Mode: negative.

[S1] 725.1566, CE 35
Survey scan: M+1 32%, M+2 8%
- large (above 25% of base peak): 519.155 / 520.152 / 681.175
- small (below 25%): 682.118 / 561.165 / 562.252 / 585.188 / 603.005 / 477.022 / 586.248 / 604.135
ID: Tentative composition C31H33O20-. This scan alone may not settle the call. Retention 38.7 min.

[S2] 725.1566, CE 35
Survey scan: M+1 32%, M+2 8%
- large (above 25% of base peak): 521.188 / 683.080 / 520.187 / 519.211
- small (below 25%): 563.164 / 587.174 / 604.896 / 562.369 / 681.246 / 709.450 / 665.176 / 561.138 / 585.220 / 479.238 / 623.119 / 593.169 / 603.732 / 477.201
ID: Tentative composition C31H33O20-. This scan alone may not settle the call. Some main peaks are unassigned, so the spectrum may be mixed. Retention 38.7 min.

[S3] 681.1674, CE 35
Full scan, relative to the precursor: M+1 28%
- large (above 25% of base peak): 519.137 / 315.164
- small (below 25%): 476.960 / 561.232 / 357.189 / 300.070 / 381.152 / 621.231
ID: Tentative composition C30H33O18-. Estimated probability 0.59. Retention 38.8 min.
Assigned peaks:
- 519.137 C21H27O15-

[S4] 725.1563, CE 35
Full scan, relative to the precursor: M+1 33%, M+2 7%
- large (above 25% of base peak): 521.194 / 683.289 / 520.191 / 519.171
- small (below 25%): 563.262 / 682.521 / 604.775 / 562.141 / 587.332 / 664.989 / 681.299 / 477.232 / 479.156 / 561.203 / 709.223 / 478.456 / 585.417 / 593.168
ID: Ion formula C31H33O20-; adduct and structure open. This scan alone may not settle the call. Some main peaks are unassigned, so the spectrum may be mixed. Retention 38.8 min.

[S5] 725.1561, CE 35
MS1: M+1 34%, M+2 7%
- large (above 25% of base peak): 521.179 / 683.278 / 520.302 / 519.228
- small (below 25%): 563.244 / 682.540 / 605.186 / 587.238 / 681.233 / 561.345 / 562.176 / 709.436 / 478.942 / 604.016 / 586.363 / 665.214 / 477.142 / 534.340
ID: Ion formula C31H33O20-; adduct and structure open. This scan alone may not settle the call. Some main peaks are unassigned, so the spectrum may be mixed. Retention 38.8 min.

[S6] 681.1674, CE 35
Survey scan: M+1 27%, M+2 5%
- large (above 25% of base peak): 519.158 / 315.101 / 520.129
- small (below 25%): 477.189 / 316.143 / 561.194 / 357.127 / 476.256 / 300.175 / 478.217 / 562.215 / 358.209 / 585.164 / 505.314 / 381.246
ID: Ion formula C30H33O18-; adduct and structure open. This scan alone may not settle the call. Retention 38.9 min.

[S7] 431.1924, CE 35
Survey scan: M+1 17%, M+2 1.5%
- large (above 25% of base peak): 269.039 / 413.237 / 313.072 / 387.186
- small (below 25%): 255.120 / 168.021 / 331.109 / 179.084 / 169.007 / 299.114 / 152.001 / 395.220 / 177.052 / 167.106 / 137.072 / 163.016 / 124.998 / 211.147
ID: Tentative composition C20H31O10-. This scan alone may not settle the call. Some main peaks are unassigned, so the spectrum may be mixed. Retention 39.0 min.

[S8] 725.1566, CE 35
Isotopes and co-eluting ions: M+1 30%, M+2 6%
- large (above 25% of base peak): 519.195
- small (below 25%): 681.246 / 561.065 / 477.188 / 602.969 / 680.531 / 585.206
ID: Ion formula C31H33O20-; adduct and structure open. This scan alone may not settle the call. Some main peaks are unassigned, so the spectrum may be mixed. Retention 39.0 min.

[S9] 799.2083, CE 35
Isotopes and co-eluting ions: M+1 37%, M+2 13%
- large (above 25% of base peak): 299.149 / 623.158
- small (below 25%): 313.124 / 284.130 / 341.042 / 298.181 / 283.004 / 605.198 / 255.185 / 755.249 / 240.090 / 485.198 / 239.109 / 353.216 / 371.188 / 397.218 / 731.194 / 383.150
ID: Tentative composition C38H39O19-. Estimated probability 0.59. Retention 39.0 min.
Structure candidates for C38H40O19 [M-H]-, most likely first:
- COc1cc(C=CC(=O)OCC2OC(Oc3c(-c4ccc(O)c(OC)c4)oc4cc(O)cc(O)c4c3=O)C(OC3OC(C)C(O)C(O)C3O)C(O)C2O)ccc1O, p=13%
- isoscoparin 2''-[6-(E)-feruloylglucoside], COc1cc(C=CC(=O)OCC2OC(OC3C(c4c(O)cc5oc(-c6ccc(O)c(OC)c6)cc(=O)c5c4O)OC(CO)C(O)C3O)C(O)C(O)C2O)ccc1O, p=9%
- CCC1OC(Oc2c(-c3ccc(O)c(O)c3)oc3cc(O)cc(O)c3c2=O)C(OC2OC(COC(=O)C=Cc3ccc(O)c(OC)c3)C(O)C(O)C2O)C(O)C1O, p=7%
- Isorhamnetin 3-(3'''-ferulylrobinobioside), COc1cc(C=CC(=O)OC2C(O)C(C)OC(OCC3OC(Oc4c(-c5ccc(O)c(OC)c5)oc5cc(O)cc(O)c5c4=O)C(O)C(O)C3O)C2O)ccc1O, p=4%
- COc1cc(C=CC(=O)OCC2OC(OC3C(Oc4c(-c5ccc(O)c(O)c5)oc5cc(C)cc(O)c5c4=O)OC(CO)C(O)C3O)C(O)C(O)C2O)ccc1O, p=3%
- not listed, p=64%
Assigned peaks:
- 299.149 C15H23O6-
- 313.124 C22H17O2-
- 485.198 C30H29O6-
- 623.158 C35H27O11-

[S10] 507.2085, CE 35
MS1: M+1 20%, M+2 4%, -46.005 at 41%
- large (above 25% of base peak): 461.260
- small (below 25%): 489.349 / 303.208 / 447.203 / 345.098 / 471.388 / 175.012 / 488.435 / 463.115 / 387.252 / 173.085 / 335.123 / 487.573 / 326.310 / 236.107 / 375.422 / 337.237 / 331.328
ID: Tentative composition C22H35O13-. This scan alone may not settle the call. Some main peaks are unassigned, so the spectrum may be mixed. Retention 39.0 min.

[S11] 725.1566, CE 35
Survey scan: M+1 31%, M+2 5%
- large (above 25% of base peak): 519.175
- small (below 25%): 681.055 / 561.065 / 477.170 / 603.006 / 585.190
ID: Ion formula C31H33O20-; adduct and structure open. This scan alone may not settle the call. Retention 39.1 min.

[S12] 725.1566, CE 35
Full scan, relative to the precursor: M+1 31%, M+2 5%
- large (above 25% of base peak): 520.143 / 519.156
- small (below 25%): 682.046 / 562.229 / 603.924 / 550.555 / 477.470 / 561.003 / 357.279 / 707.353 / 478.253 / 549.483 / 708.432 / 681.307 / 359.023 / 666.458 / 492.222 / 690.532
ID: Ion C31H33O20-, likely [M-H]- of C31H34O20; structure open. This scan alone may not settle the call. Estimated probability 0.90. Retention 39.1 min.
Assigned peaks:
- 520.143 C21H28O15-•

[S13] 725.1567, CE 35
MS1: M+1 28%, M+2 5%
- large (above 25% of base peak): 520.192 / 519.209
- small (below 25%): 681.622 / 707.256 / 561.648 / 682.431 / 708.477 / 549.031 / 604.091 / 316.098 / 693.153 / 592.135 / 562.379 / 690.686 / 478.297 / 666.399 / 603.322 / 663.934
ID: Ion formula C31H33O20-; adduct and structure open. This scan alone may not settle the call. Retention 39.1 min.

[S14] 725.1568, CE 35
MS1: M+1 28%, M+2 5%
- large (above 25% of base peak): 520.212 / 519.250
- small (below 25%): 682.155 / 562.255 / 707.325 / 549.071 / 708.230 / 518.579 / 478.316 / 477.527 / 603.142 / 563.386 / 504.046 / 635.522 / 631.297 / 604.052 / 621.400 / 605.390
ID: Ion C31H33O20-, likely [M-H]- of C31H34O20; structure open. This scan alone may not settle the call. Estimated probability 0.90. Retention 39.1 min.
Assigned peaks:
- 549.071 C20H21O18-

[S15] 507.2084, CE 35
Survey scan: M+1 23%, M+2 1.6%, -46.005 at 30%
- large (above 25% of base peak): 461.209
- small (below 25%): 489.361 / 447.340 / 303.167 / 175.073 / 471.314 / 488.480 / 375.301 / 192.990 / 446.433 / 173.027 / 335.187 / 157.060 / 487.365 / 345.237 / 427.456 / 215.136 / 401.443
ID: Tentative composition C22H35O13-. This scan alone may not settle the call. Retention 39.2 min.

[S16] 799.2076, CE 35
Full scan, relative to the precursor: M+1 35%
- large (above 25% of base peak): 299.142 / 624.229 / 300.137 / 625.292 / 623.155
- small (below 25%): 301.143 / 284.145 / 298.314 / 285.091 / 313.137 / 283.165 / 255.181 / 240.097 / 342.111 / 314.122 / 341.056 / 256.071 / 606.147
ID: Tentative composition C38H39O19-. This scan alone may not settle the call. Retention 39.2 min.

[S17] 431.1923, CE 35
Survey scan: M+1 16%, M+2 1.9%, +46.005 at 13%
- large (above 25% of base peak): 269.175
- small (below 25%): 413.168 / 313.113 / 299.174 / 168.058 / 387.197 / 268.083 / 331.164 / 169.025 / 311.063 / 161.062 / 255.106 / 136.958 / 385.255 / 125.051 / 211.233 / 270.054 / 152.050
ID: Tentative composition C20H31O10-. This scan alone may not settle the call. Estimated probability 0.69. Retention 39.2 min.
Assigned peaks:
- 269.175 C15H25O4-
- 313.113 C11H21O10-

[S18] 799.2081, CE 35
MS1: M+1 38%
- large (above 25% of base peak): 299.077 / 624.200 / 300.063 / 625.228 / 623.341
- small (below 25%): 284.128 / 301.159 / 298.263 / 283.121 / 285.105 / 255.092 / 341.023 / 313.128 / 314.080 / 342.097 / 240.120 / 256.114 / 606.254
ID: Tentative composition C38H39O19-. This scan alone may not settle the call. Estimated probability 0.77. Retention 39.2 min.
Structure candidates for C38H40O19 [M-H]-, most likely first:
- COc1cc(C=CC(=O)OCC2OC(Oc3c(-c4ccc(O)c(OC)c4)oc4cc(O)cc(O)c4c3=O)C(OC3OC(C)C(O)C(O)C3O)C(O)C2O)ccc1O, p=7%
- isoscoparin 2''-[6-(E)-feruloylglucoside], COc1cc(C=CC(=O)OCC2OC(OC3C(c4c(O)cc5oc(-c6ccc(O)c(OC)c6)cc(=O)c5c4O)OC(CO)C(O)C3O)C(O)C(O)C2O)ccc1O, p=5%
- CCC1OC(Oc2c(-c3ccc(O)c(O)c3)oc3cc(O)cc(O)c3c2=O)C(OC2OC(COC(=O)C=Cc3ccc(O)c(OC)c3)C(O)C(O)C2O)C(O)C1O, p=5%
- Isorhamnetin 3-(3'''-ferulylrobinobioside), COc1cc(C=CC(=O)OC2C(O)C(C)OC(OCC3OC(Oc4c(-c5ccc(O)c(OC)c5)oc5cc(O)cc(O)c5c4=O)C(O)C(O)C3O)C2O)ccc1O, p=3%
- not listed, p=80%
Assigned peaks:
- 299.077 C13H15O8-
- 300.063 C16H12O6-•
- 301.159 C22H21O-
- 313.128 C15H21O7-
- 624.200 C36H32O10-•

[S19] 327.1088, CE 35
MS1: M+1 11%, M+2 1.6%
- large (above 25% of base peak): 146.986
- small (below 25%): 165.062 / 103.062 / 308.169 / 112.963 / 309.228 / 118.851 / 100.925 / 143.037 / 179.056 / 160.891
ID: Ion formula C15H19O8-; adduct and structure open. This scan alone may not settle the call. Some main peaks are unassigned, so the spectrum may be mixed. Retention 39.2 min.

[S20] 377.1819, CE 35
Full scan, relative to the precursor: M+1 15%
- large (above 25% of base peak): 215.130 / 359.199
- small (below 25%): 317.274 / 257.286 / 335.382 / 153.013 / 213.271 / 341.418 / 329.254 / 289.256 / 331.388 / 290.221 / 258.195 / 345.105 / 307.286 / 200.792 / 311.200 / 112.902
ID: Tentative composition C17H29O9-. Estimated probability 0.58. Retention 39.2 min.
Assigned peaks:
- 215.130 C11H19O4-

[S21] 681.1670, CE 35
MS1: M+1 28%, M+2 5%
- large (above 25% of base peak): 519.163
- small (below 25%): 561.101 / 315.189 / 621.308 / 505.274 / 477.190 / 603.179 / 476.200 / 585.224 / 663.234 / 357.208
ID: Ion formula C30H33O18-; adduct and structure open. This scan alone may not settle the call. Retention 39.2 min.

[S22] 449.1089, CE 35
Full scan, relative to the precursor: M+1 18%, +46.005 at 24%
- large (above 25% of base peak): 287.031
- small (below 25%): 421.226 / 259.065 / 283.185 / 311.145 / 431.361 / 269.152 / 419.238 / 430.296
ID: Tentative composition C21H21O11-. This scan alone may not settle the call. Some main peaks are unassigned, so the spectrum may be mixed. Retention 39.2 min.

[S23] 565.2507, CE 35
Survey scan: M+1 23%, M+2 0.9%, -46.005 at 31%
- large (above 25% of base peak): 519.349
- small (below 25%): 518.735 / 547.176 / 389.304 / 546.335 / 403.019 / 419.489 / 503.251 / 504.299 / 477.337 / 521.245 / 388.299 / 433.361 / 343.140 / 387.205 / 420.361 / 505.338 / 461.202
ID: Tentative composition C25H41O14-. This scan alone may not settle the call. Some main peaks are unassigned, so the spectrum may be mixed. Retention 39.2 min.

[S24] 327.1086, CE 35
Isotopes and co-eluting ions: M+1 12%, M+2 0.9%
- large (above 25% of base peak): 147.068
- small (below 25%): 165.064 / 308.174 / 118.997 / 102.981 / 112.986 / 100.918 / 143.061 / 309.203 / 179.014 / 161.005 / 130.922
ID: Ion formula C15H19O8-; adduct and structure open. This scan alone may not settle the call. Some main peaks are unassigned, so the spectrum may be mixed. Retention 39.3 min.

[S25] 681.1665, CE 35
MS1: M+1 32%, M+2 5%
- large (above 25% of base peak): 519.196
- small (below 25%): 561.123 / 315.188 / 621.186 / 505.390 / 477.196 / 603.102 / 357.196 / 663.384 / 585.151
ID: Ion formula C30H33O18-; adduct and structure open. This scan alone may not settle the call. Some main peaks are unassigned, so the spectrum may be mixed. Retention 39.3 min.

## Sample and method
Listed for the study as a whole: Petroselinum crispum, blank sample
Mass spectrometer: LTQ-FT (Thermo Fisher Scientific)
Run details: tissue: shoot; treatment: greenhouse grown, 34S labeled; organism: Petroselinum crispum
Dataset: LC-MS analysis of parsley
Repository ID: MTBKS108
